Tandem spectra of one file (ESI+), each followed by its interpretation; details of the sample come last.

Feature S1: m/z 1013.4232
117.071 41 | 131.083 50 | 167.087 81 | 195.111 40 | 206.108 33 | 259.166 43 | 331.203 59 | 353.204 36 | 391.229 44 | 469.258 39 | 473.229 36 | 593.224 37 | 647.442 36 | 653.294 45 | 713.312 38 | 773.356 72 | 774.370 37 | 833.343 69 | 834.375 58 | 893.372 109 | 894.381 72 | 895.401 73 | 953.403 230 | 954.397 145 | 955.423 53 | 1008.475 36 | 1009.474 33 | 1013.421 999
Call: Best ion formula, uncertain: C46H70NaO23+. A better scan would help confirm this. RT 5.2 min.
Peak assignments: 117.071: C9H9+; 259.166: C15H24NaO2+; 331.203: C22H28NaO+; 391.229: C17H36NaO8+; 473.229: C28H34NaO5+; 653.294: C34H46NaO11+; 713.312: C36H50NaO13+; 773.356: C35H58NaO17+; 834.375: C35H62O22+•; 1013.421: C46H70NaO23+ (precursor)

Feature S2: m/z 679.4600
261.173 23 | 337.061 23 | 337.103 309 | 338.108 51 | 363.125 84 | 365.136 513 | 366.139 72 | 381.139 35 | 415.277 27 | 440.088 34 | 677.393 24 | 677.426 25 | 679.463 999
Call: Best ion formula, uncertain: C33H68NaO12+. Another ion of the same compound would help confirm this. RT 5.2 min.

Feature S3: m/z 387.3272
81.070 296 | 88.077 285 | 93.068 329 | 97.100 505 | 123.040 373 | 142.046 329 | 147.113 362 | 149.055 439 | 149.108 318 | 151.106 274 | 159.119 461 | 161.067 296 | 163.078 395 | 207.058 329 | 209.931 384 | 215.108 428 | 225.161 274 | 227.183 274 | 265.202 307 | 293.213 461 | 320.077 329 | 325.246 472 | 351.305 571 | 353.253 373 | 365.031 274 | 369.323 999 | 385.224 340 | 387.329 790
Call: By mass alone: 149.108 C9H13N2+, 147.113 C6H15N2O2+, 81.070 C6H9+. RT 5.1 min.

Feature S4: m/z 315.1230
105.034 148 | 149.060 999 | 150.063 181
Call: Tentatively Diethylene glycol dibenzoate, O=C(OCCOCCOC(=O)c1ccccc1)c1ccccc1 (C18H18O5, [M+H]+). RT 5.3 min.
Structure candidates for C18H18O5 [M+H]+, most likely first: Diethylene glycol dibenzoate, O=C(OCCOCCOC(=O)c1ccccc1)c1ccccc1 62%; not listed 38%
Peak assignments: 105.034: C7H5O+; 149.060: C9H9O2+

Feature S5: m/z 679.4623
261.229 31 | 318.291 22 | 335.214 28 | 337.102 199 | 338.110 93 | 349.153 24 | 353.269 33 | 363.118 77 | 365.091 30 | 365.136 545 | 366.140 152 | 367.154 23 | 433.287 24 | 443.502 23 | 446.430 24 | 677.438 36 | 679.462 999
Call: Best ion formula, uncertain: C33H68NaO12+. Another ion of the same compound would help confirm this. RT 5.2 min.

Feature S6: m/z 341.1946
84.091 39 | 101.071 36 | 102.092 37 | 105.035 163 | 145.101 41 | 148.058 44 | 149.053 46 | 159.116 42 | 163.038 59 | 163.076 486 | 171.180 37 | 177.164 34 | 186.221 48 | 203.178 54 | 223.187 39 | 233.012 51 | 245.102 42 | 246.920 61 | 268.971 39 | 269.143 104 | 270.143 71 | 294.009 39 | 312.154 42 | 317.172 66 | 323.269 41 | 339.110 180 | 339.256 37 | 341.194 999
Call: Best ion formula, uncertain: C18H29O6+. A better scan would help confirm this. RT 5.1 min.

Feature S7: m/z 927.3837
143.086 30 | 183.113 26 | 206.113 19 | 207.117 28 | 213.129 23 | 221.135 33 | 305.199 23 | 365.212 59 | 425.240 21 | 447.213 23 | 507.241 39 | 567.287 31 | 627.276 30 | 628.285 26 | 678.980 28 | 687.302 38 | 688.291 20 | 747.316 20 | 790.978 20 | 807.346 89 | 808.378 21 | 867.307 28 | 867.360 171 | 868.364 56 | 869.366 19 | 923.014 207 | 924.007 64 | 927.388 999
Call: Neutral losses: C2H4O2 to 867.360. By mass alone: 143.086 C11H11+. RT 5.1 min.

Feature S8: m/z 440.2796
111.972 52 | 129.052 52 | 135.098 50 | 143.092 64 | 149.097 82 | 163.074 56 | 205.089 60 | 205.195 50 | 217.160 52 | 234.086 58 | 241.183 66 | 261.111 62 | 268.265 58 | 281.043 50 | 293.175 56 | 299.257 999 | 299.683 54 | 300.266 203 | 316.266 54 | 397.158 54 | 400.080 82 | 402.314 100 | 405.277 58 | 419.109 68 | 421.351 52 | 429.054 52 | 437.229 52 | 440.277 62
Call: Best ion formula, uncertain: C27H38NO4+. RT 5.2 min.

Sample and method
Organism: Homo sapiens
Mass spectrometer: maXis
Study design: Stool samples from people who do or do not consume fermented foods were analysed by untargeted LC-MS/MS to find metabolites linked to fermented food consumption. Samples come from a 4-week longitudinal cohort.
Run details: material: feces
Data set: Danone fermentation study
MassIVE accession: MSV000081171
